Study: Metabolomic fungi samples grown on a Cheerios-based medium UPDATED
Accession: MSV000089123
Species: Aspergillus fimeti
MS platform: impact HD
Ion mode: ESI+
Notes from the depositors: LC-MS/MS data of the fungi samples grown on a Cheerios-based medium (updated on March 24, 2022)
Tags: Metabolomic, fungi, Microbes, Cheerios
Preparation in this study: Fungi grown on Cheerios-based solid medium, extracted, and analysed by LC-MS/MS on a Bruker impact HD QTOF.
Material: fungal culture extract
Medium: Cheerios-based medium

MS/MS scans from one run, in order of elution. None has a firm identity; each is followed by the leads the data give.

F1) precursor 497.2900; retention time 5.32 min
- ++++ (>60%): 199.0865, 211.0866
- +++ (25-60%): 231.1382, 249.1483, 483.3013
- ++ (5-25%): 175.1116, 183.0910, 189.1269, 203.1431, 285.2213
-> Best ion formula, uncertain: C30H41O6+. Some main peaks are unassigned, so the spectrum may be mixed.

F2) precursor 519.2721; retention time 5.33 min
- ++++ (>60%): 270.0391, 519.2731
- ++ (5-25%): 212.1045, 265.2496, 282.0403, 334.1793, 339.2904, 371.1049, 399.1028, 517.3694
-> No confident match or formula.

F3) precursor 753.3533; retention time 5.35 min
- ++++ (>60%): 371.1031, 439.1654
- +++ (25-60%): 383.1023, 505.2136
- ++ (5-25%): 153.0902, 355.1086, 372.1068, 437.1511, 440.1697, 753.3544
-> Ranked ion formulas (unconfirmed): C39H53N4O9S+ (score 0.13, explains 100%).

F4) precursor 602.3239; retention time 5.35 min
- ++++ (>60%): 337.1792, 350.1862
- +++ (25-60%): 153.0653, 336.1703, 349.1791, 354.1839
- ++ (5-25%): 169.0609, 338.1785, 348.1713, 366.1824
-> Fragments with one fitting formula: 169.0609 C7H9N2O3+, 153.0653 C7H9N2O2+.

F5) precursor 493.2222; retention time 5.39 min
- ++++ (>60%): 123.1164 [C9H15+], 434.1726 [C26H26O6+•], 435.1789 [C26H27O6+ (loss of C3H6O)], 477.1912 [C28H29O7+ (loss of CH4)]
- +++ (25-60%): 151.1109 [C10H15O+], 325.0708 [C18H13O6+], 349.1065 [C21H17O5+], 363.0866 [C21H15O6+], 406.1770 [C25H26O5+•]
- ++ (5-25%): 309.0766
-> Best ion formula, uncertain: C29H33O7+. Estimated probability 0.55.

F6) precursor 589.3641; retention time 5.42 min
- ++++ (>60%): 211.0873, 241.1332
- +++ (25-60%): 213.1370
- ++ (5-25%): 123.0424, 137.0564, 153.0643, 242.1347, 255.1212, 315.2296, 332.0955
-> No confident match or formula.

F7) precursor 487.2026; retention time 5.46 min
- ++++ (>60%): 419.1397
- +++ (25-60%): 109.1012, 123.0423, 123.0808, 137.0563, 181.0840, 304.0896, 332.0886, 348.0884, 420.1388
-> Losses from the precursor: C5H8 to 419.1397. Fragments with one fitting formula: 109.1012 C8H13+.

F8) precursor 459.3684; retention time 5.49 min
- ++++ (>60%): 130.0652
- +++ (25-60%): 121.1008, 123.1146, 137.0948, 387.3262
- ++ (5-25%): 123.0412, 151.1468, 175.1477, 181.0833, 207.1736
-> Fragments with one fitting formula: 130.0652 C9H8N+, 121.1008 C9H13+. Commonly read as 130.0652 (indole methylene), though other structures fit.

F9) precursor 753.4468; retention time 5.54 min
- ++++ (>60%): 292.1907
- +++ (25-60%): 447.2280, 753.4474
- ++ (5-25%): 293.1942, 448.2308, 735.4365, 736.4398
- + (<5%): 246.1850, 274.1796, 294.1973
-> Ranked ion formulas (unconfirmed): C46H61N2O7+ (score 0.69, explains 91%). The first would be C46H60N2O7 as [M+H]+. Under C46H61N2O7+: main product ions: 735.4365 C46H59N2O6+, 447.2280 C27H31N2O4+, 292.1907 C17H26NO3+.

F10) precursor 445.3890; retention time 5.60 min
- ++++ (>60%): 109.1009 [C8H13+], 443.3344
- +++ (25-60%): 95.0854 [C7H11+], 121.1000 [C9H13+], 123.1163 [C9H15+], 137.0954 [C9H13O+], 137.1322 [C10H17+]
- ++ (5-25%): 97.1007 [C7H13+], 151.1476 [C11H19+], 163.1480 [C12H19+]
-> Ion C26H53O5+, likely [M+H]+ of C26H52O5; structure open. Estimated probability 0.78.

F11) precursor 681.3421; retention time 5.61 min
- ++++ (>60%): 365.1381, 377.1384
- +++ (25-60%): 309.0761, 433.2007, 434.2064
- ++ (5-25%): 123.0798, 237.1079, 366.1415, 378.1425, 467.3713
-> Fragments with one fitting formula: 123.0798 C8H11O+.

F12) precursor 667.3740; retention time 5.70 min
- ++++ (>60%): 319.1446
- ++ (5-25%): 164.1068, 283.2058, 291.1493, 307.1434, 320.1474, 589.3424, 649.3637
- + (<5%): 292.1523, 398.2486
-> Ranked ion formulas (unconfirmed): C41H51N2O6+ (score 0.42, explains 87%). Fragments with one fitting formula: 164.1068 C10H14NO+.

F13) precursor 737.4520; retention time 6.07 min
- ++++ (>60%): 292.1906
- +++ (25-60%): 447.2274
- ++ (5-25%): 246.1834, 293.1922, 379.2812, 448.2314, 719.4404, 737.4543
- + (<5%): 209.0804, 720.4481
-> No confident match or formula.

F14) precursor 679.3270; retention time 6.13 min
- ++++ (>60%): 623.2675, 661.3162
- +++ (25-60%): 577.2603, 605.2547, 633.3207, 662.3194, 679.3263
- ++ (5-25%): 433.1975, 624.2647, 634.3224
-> Best ion formula, uncertain: C42H47O8+.

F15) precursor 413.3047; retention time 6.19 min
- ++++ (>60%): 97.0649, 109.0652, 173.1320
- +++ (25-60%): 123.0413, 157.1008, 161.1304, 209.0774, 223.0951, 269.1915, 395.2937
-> Losses from the precursor: H2O to 395.2937. Fragments with one fitting formula: 173.1320 C13H17+, 157.1008 C12H13+, 97.0649 C6H9O+.

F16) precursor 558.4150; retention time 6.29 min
- ++++ (>60%): 522.3948 [C34H52NO3+ (loss of 2 H2O)], 540.4052 [C34H54NO4+ (loss of H2O)]
- +++ (25-60%): 264.1599 [C15H22NO3+], 302.1747 [C18H24NO3+], 510.3955, 523.3992, 541.4104, 558.4184 [C34H56NO5+ precursor]
- ++ (5-25%): 246.1495, 342.2062 [C21H28NO3+]
-> Best ion formula, uncertain: C34H56NO5+. Estimated probability 0.70.

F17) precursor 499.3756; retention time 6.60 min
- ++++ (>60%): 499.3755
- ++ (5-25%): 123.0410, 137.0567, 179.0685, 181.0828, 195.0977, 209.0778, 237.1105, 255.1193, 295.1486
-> Best ion formula, uncertain: C30H52NaO4+.

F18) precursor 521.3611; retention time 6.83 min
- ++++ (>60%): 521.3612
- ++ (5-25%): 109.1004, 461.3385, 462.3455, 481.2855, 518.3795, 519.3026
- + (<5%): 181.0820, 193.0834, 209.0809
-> Losses from the precursor: C2H4O2 to 461.3385. Fragments with one fitting formula: 109.1004 C8H13+.

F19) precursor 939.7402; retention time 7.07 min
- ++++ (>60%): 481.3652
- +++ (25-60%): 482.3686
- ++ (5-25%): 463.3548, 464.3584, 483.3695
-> Best ion formula, uncertain: C60H100NaO6+. Estimated probability 0.60.

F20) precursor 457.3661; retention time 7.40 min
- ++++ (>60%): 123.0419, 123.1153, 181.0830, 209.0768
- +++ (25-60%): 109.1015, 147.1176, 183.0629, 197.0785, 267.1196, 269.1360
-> Fragments with one fitting formula: 109.1015 C8H13+.
